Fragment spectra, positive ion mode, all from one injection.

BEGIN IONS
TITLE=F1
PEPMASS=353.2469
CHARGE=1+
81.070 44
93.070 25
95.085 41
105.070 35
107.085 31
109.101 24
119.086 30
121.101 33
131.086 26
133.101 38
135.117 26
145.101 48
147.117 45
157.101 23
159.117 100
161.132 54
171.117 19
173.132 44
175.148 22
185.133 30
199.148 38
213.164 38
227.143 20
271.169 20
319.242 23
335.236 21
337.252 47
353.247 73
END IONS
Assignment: Composition C24H33O2+; not identified further. This scan alone may not settle the call. Confidence 0.98. RT 244 s.
Peak assignments: 81.070 = C6H9+; 93.070 = C7H9+; 95.085 = C7H11+; 105.070 = C8H9+; 107.085 = C8H11+; 109.101 = C8H13+; 119.086 = C9H11+; 121.101 = C9H13+; 131.086 = C10H11+; 133.101 = C10H13+; 135.117 = C10H15+; 145.101 = C11H13+; 147.117 = C11H15+; 157.101 = C12H13+; 159.117 = C12H15+; 161.132 = C12H17+; 171.117 = C13H15+; 173.132 = C13H17+; 175.148 = C13H19+; 185.133 = C14H17+; 199.148 = C15H19+; 213.164 = C16H21+; 227.143 = C16H19O+; 271.169 = C18H23O2+ (C6H10 lost); 335.236 = C24H31O+ (H2O lost); 353.247 = precursor

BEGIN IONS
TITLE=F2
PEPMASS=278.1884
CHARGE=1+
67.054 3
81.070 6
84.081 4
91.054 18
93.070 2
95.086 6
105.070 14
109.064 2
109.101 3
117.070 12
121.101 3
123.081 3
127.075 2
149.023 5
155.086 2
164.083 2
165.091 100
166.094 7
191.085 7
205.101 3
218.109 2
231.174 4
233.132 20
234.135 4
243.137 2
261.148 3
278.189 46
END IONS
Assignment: Composition C20H24N+; not identified further. RT 244 s.

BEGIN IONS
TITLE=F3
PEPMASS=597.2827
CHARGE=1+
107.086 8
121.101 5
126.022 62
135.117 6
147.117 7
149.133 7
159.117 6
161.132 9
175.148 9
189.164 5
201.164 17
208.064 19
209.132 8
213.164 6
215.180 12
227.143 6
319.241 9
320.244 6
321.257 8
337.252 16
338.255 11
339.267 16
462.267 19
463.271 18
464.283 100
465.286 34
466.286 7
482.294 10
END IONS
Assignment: Tentatively Taurochenodeoxycholic acid 3-sulfate, CC(CCC(=O)NCCS(=O)(=O)O)C1CCC2C3C(O)CC4CC(OS(=O)(=O)O)CCC4(C)C3CCC12C or a related isomer (C26H45NO9S2, [M+NH4]+). Confidence 0.58. RT 244 s.
Peak assignments: 107.086 = C8H11+; 121.101 = C9H13+; 126.022 = C2H8NO3S+; 135.117 = C10H15+; 147.117 = C11H15+; 149.133 = C11H17+; 159.117 = C12H15+; 161.132 = C12H17+; 175.148 = C13H19+; 189.164 = C14H21+; 201.164 = C15H21+; 208.064 = C7H14NO4S+; 213.164 = C16H21+; 215.180 = C16H23+; 227.143 = C16H19O+; 338.255 = C16H36NO6+; 339.267 = C24H35O+; 463.271 = C23H43O7S+; 482.294 = C23H48NO5S2+
Structure candidates for C26H45NO9S2 [M+NH4]+, most likely first: Taurochenodeoxycholic acid 3-sulfate, CC(CCC(=O)NCCS(=O)(=O)O)C1CCC2C3C(O)CC4CC(OS(=O)(=O)O)CCC4(C)C3CCC12C 0.18; Taurochenodeoxycholic acid 7-sulfate, CC(CCC(=O)NCCS(=O)(=O)O)C1CCC2C3C(OS(=O)(=O)O)CC4CC(O)CCC4(C)C3CCC12C 0.04; other 0.78

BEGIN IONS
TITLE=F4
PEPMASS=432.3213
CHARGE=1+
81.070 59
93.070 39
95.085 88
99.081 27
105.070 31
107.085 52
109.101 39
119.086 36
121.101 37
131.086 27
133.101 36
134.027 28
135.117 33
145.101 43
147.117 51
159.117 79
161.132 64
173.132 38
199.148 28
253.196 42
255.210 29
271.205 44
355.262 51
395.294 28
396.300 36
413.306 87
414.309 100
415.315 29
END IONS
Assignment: Tentative composition C27H43O4+. What was isolated is the M+1 isotope of that ion. Confidence 0.68. RT 244 s.

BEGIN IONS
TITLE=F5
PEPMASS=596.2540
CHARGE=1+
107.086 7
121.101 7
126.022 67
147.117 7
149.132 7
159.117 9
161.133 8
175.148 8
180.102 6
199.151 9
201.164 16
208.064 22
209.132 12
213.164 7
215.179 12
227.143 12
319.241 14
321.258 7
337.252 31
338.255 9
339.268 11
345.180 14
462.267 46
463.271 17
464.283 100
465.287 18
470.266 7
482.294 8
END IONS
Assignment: Tentatively 3-Sulfocholyltaurine, CC(CCC(=O)NCCS(=O)(=O)O)C1CCC2C3C(O)CC4CC(OS(=O)(=O)O)CCC4(C)C3CC(O)C12C or a related isomer (C26H45NO10S2, [M+H]+). Class: Steroids and steroid derivatives. Confidence 0.52. RT 245 s.
Peak assignments: 107.086 = C8H11+; 121.101 = C9H13+; 126.022 = C2H8NO3S+; 147.117 = C11H15+; 149.132 = C11H17+; 159.117 = C12H15+; 161.133 = C12H17+; 175.148 = C13H19+; 180.102 = C10H14NO2+; 199.151 = C12H23S+; 201.164 = C15H21+; 208.064 = C7H14NO4S+; 209.132 = C16H17+; 213.164 = C16H21+; 215.179 = C16H23+; 227.143 = C16H19O+; 319.241 = C24H31+; 321.258 = C24H33+; 337.252 = C24H33O+; 339.268 = C24H35O+; 482.294 = C22H44NO10+
Structure candidates for C26H45NO10S2 [M+H]+, most likely first: 3-Sulfocholyltaurine, CC(CCC(=O)NCCS(=O)(=O)O)C1CCC2C3C(O)CC4CC(OS(=O)(=O)O)CCC4(C)C3CC(O)C12C 0.17; CC(CCC(=O)NCCS(=O)(=O)O)C1CCC2C3C(OS(=O)(=O)O)CC4CC(O)CCC4(C)C3CC(O)C12C 0.09; CC(CCC(=O)NCCS(=O)(=O)O)C1CCC2C3C(OS(=O)(=O)O)C(O)C4CC(O)CCC4(C)C3CCC12C 0.05; other 0.69

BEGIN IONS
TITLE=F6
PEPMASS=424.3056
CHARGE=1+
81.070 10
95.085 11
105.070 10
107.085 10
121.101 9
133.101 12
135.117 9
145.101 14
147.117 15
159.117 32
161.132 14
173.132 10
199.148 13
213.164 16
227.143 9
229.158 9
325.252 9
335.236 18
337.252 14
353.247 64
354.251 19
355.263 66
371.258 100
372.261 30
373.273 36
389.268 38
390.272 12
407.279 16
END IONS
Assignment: [M+NH4]+ of C24H38O5; probably 3-alpha-7-beta-12-keto, CC(CCC(=O)O)C1CCC2C3C(O)CC4CC(O)CCC4(C)C3CC(=O)C12C or a near isomer. Class: Steroids and steroid derivatives. Confidence 0.82. RT 245 s.
Peak assignments: 81.070 = C6H9+; 95.085 = C7H11+; 105.070 = C8H9+; 107.085 = C8H11+; 121.101 = C9H13+; 133.101 = C10H13+; 135.117 = C10H15+; 145.101 = C11H13+; 147.117 = C11H15+; 159.117 = C12H15+; 161.132 = C12H17+; 173.132 = C13H17+; 199.148 = C15H19+; 213.164 = C16H21+; 227.143 = C16H19O+; 229.158 = C16H21O+; 325.252 = C23H33O+ (CH9NO4 lost); 335.236 = C24H31O+ (H11NO4 lost); 353.247 = C24H33O2+ (H9NO3 lost); 371.258 = C24H35O3+ (2 H2O + NH3 lost); 389.268 = C24H37O4+ (H2O + NH3 lost); 407.279 = C24H39O5+ (NH3 lost)
Structure candidates for C24H38O5 [M+NH4]+, most likely first: 3-alpha-7-beta-12-keto, CC(CCC(=O)O)C1CCC2C3C(O)CC4CC(O)CCC4(C)C3CC(=O)C12C 0.16; CC(CCC(=O)O)C1CCC2C3C(=O)C(O)C4CC(O)CCC4(C)C3CCC12C 0.10; 3alpha,9alpha-Dihydroxy-11-oxo-5beta-cholan-24-oic Acid, CC(CCC(=O)O)C1CCC2C3CCC4CC(O)CCC4(C)C3(O)C(=O)CC12C 0.09; CC(CCC(=O)O)C1CCC2C3OC(=O)CC4CC(O)CCC4(C)C3CCC12C 0.09; CC(CCC(=O)O)C1CCC2C3C(O)CC4CC(O)CCC4(C)C3C(=O)CC12C 0.07; other 0.49

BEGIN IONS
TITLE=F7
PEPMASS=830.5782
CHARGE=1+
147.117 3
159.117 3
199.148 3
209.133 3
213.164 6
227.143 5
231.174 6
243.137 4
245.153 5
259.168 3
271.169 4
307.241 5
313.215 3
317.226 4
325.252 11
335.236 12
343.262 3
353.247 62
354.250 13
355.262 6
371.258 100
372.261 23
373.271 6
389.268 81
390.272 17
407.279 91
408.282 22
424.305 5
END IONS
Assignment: [2M+NH4]+ of C24H38O5; probably 3-alpha-7-beta-12-keto, CC(CCC(=O)O)C1CCC2C3C(O)CC4CC(O)CCC4(C)C3CC(=O)C12C or a near isomer. Class: Steroids and steroid derivatives. Another ion of the same compound would help confirm this. Confidence 0.77. RT 245 s.
Peak assignments: 213.164 = C16H21+; 227.143 = C16H19O+; 231.174 = C16H23O+; 243.137 = C16H19O2+; 245.153 = C16H21O2+; 307.241 = C23H31+; 325.252 = C23H33O+; 335.236 = C24H31O+; 353.247 = C24H33O2+; 355.262 = C24H35O2+; 371.258 = C24H35O3+; 389.268 = C24H37O4+; 407.279 = C24H39O5+; 424.305 = C24H42NO5+

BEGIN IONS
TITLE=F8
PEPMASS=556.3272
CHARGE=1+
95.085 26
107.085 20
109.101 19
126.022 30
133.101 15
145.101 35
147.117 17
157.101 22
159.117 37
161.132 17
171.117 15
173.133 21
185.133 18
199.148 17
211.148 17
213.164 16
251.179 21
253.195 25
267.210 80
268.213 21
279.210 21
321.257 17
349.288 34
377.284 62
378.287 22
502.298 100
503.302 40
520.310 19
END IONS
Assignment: C29H50NO7S+; most likely C29H49NO7S as [M+H]+. No structure assigned. Class: Steroids and steroid derivatives. Confidence 0.86. RT 247 s.
Peak assignments: 95.085 = C7H11+; 107.085 = C8H11+; 109.101 = C8H13+; 126.022 = C2H8NO3S+; 133.101 = C10H13+; 145.101 = C11H13+; 147.117 = C11H15+; 157.101 = C12H13+; 159.117 = C12H15+; 161.132 = C12H17+; 171.117 = C13H15+; 173.133 = C13H17+; 185.133 = C14H17+; 199.148 = C15H19+; 211.148 = C16H19+; 213.164 = C16H21+; 251.179 = C19H23+; 253.195 = C19H25+; 267.210 = C20H27+; 279.210 = C21H27+; 349.288 = C26H37+; 377.284 = C27H37O+; 502.298 = C29H44NO4S+ (3 H2O lost); 520.310 = C29H46NO5S+ (2 H2O lost)

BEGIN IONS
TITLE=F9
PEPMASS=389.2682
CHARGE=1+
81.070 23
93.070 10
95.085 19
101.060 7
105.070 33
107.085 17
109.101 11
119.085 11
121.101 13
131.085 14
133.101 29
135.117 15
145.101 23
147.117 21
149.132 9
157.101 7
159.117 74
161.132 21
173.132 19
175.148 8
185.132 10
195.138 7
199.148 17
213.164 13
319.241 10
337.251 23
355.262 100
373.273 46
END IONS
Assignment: Composition C24H37O4+; not identified further. Class: Steroids and steroid derivatives. Possibly formed in the source. Confidence 0.99. RT 247 s.
Peak assignments: 81.070 = C6H9+; 93.070 = C7H9+; 95.085 = C7H11+; 101.060 = C5H9O2+; 105.070 = C8H9+; 107.085 = C8H11+; 109.101 = C8H13+; 119.085 = C9H11+; 121.101 = C9H13+; 131.085 = C10H11+; 133.101 = C10H13+; 135.117 = C10H15+; 145.101 = C11H13+; 147.117 = C11H15+; 149.132 = C11H17+; 157.101 = C12H13+; 159.117 = C12H15+; 161.132 = C12H17+; 173.132 = C13H17+; 175.148 = C13H19+; 185.132 = C14H17+; 195.138 = C12H19O2+; 199.148 = C15H19+; 213.164 = C16H21+

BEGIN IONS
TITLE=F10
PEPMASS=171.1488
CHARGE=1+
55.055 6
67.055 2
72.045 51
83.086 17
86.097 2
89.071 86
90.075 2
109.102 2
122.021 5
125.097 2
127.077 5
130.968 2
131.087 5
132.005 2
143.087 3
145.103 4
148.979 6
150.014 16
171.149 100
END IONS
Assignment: Tentatively 3-Cyclohexyl-1,1-dimethylurea, CN(C)C(=O)NC1CCCCC1 (C9H18N2O, [M+H]+). Confidence 0.62. RT 249 s.
Peak assignments: 55.055 = C4H7+; 72.045 = C3H6NO+ (C6H13N lost); 83.086 = C6H11+ (C3H8N2O lost); 89.071 = C3H9N2O+ (C6H10 lost); 171.149 = precursor
Structure candidates for C9H18N2O [M+H]+, most likely first: 3-Cyclohexyl-1,1-dimethylurea, CN(C)C(=O)NC1CCCCC1 0.62; other 0.38

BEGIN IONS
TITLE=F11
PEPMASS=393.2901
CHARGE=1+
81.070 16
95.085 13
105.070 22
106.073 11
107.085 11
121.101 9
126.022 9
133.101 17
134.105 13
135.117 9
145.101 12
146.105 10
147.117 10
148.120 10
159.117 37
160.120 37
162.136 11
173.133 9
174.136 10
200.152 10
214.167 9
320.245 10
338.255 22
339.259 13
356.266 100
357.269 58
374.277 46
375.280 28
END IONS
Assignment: Mass differences fit H2O to 375.280, 2 H2O to 357.269, 3 H2O to 339.259. Fragments with one fitting formula: 173.133 C13H17+, 159.117 C12H15+, 147.117 C11H15+, 145.101 C11H13+, 135.117 C10H15+, 133.101 C10H13+, 121.101 C9H13+, 107.085 C8H11+, 105.070 C8H9+, 95.085 C7H11+, 81.070 C6H9+. RT 249 s.

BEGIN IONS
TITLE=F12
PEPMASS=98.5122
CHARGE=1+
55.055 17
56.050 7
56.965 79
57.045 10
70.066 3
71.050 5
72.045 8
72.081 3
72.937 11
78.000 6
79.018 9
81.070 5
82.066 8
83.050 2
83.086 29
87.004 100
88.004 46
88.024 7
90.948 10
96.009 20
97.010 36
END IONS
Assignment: Unassigned. RT 250 s.

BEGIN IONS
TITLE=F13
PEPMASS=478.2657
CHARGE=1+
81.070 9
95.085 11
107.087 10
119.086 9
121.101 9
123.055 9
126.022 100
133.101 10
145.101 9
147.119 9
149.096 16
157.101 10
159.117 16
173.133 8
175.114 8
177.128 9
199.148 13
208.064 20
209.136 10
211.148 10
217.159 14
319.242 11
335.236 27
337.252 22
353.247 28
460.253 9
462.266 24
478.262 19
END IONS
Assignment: Composition C26H40NO5S+; not identified further. Class: Steroids and steroid derivatives. Confidence 0.99. RT 252 s.
Peak assignments: 81.070 = C6H9+; 95.085 = C7H11+; 107.087 = C8H11+; 119.086 = C9H11+; 121.101 = C9H13+; 126.022 = C2H8NO3S+; 133.101 = C10H13+; 145.101 = C11H13+; 149.096 = C10H13O+; 157.101 = C12H13+; 159.117 = C12H15+; 173.133 = C13H17+; 175.114 = C9H19OS+; 177.128 = C12H17O+; 199.148 = C15H19+; 208.064 = C7H14NO4S+; 209.136 = C13H21S+; 211.148 = C16H19+; 217.159 = C15H21O+; 319.242 = C24H31+; 335.236 = C24H31O+; 337.252 = C24H33O+; 353.247 = C24H33O2+; 460.253 = C26H38NO4S+ (H2O lost); 478.262 = precursor
Structure candidates, most likely first: CC(CCC(=O)NCCS(=O)(=O)O)C1CCC2C3C=CC4CC(=O)CCC4(C)C3CC(O)C12C as [M+H-H2O]+ (in silico) 0.07; CC(CCC(=O)NCCS(=O)(=O)O)C1CCC2=C3CCC4CC(=O)CCC4(C)C3C=CC21C as [M+H]+ (in silico) 0.04; other 0.89

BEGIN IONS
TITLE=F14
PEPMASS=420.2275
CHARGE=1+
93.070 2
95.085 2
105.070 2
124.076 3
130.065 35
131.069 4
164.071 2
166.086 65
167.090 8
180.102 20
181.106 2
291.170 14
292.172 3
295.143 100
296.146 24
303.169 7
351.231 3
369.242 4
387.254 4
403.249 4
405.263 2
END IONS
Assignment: C25H30N3O3+; most likely C25H29N3O3 as [M+H]+. No structure assigned. Confidence 0.81. RT 253 s.
Peak assignments: 130.065 = C9H8N+; 166.086 = C9H12NO2+; 180.102 = C10H14NO2+; 291.170 = C16H23N2O3+; 295.143 = C18H19N2O2+; 303.169 = C17H23N2O3+

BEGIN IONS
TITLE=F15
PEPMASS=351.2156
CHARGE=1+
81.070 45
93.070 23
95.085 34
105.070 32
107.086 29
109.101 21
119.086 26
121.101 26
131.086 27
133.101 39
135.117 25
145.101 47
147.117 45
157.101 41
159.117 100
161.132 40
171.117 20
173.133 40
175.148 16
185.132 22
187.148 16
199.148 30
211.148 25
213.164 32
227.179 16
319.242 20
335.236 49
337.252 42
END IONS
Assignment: C20H31O5+; most likely C20H30O5 as [M+H]+. No structure assigned. Confidence 0.78. RT 255 s.
Peak assignments: 81.070 = C6H9+; 93.070 = C7H9+; 95.085 = C7H11+; 105.070 = C8H9+; 107.086 = C8H11+; 109.101 = C8H13+; 119.086 = C9H11+; 121.101 = C9H13+; 131.086 = C10H11+; 133.101 = C10H13+; 135.117 = C10H15+; 145.101 = C11H13+; 147.117 = C11H15+; 157.101 = C12H13+; 159.117 = C12H15+; 161.132 = C12H17+; 171.117 = C13H15+; 173.133 = C13H17+; 175.148 = C13H19+; 185.132 = C14H17+; 187.148 = C14H19+; 199.148 = C15H19+; 213.164 = C16H21+; 227.179 = C17H23+

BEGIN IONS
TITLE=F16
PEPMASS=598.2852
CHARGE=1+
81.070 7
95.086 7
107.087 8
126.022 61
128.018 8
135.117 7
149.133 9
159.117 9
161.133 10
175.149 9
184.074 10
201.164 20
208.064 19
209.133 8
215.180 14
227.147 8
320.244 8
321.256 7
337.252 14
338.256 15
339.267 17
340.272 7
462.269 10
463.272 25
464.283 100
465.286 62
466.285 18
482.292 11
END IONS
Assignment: Tentatively Taurochenodeoxycholic acid 3-sulfate, CC(CCC(=O)NCCS(=O)(=O)O)C1CCC2C3C(O)CC4CC(OS(=O)(=O)O)CCC4(C)C3CCC12C (C26H45NO9S2, [M+NH4]+). What was isolated is the M+1 isotope of that ion. Confidence 0.55. RT 255 s.

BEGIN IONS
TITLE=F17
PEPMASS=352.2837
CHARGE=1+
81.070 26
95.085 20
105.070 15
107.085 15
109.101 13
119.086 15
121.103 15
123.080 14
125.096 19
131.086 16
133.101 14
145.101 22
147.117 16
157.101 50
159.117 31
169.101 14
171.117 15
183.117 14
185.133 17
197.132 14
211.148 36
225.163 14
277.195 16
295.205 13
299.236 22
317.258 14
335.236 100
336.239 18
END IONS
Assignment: C21H38NO3+; most likely C21H34O3 as [M+NH4]+. No structure assigned. Class: Steroids and steroid derivatives. Confidence 0.70. RT 257 s.
Peak assignments: 81.070 = C6H9+; 95.085 = C7H11+; 105.070 = C8H9+; 107.085 = C8H11+; 109.101 = C8H13+; 119.086 = C9H11+; 123.080 = C8H11O+; 125.096 = C8H13O+; 131.086 = C10H11+; 133.101 = C10H13+; 145.101 = C11H13+; 147.117 = C11H15+; 157.101 = C12H13+; 159.117 = C12H15+; 169.101 = C13H13+; 171.117 = C13H15+; 183.117 = C14H15+; 185.133 = C14H17+; 299.236 = C21H31O+ (2 H2O + NH3 lost)
Structure candidates for C21H34O3 [M+NH4]+, most likely first: CC(=O)C1CCC2C3CC(O)C4CC(O)CCC4(C)C3CCC12C 0.34; 5alpha-pregnan-3alpha,11beta-diol-20-one, CC(=O)C1CCC2C3CCC4CC(O)CCC4(C)C3C(O)CC12C 0.24; CC(=O)C1(O)CCC2C3CCC4CC(O)CCC4(C)C3CCC21C 0.07; 3alpha,12alpha-Dihydroxy-5beta-pregnan-20-one, CC(=O)C1CCC2C3CCC4CC(O)CCC4(C)C3CC(O)C12C 0.06; CCC1C(=O)CC2C3CCC4CC(O)C(O)CC4(C)C3CCC12C 0.03; other 0.26

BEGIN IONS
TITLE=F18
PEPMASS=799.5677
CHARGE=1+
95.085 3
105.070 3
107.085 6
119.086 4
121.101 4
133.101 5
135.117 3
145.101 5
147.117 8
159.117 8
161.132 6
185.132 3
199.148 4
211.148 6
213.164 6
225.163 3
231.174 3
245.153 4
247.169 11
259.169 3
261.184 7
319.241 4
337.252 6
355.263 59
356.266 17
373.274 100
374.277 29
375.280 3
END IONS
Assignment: Tentative composition C48H79O9+. Another ion of the same compound would help confirm this. Confidence 0.81. RT 258 s.
Peak assignments: 107.085 = C8H11+; 119.086 = C9H11+; 133.101 = C10H13+; 145.101 = C11H13+; 147.117 = C11H15+; 159.117 = C12H15+; 161.132 = C12H17+; 199.148 = C15H19+; 211.148 = C16H19+; 213.164 = C16H21+; 245.153 = C16H21O2+; 247.169 = C16H23O2+; 261.184 = C17H25O2+; 319.241 = C24H31+; 337.252 = C24H33O+; 355.263 = C24H35O2+; 373.274 = C24H37O3+

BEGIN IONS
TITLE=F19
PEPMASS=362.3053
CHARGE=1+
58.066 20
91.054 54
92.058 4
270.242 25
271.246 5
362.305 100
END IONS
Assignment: [M]+ of C23H40NO2; probably C[N+](C)(CCCCCCCCCCCCCC(=O)O)Cc1ccccc1 or a near isomer. Class: Benzene and substituted derivatives. Confidence 0.77. RT 262 s.
Peak assignments: 58.066 = C3H8N+; 91.054 = C7H7+; 270.242 = C16H32NO2+ (C7H8 lost); 362.305 = precursor
Structure candidates for C23H40NO2 [M]+, most likely first: C[N+](C)(CCCCCCCCCCCCCC(=O)O)Cc1ccccc1 0.77; other 0.23

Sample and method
Organism or sample type: Mus musculus
Instrument: Q-Exactive
Preparation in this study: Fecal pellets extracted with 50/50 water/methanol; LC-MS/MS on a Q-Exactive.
Time: collection 5
Setting: On counter
Cage: 4
Latitude and longitude as deposited: 32.84 N, 117.26 W
Genotype: LDLR knockout
Medium: high-fat diet
Extract: 50/50 water/methanol
Treatment: room air control
Material: feces
Dose: 8 weeks
Project: Mouse Fecal Metabolites
Keywords: Mouse, Fecal, Feces
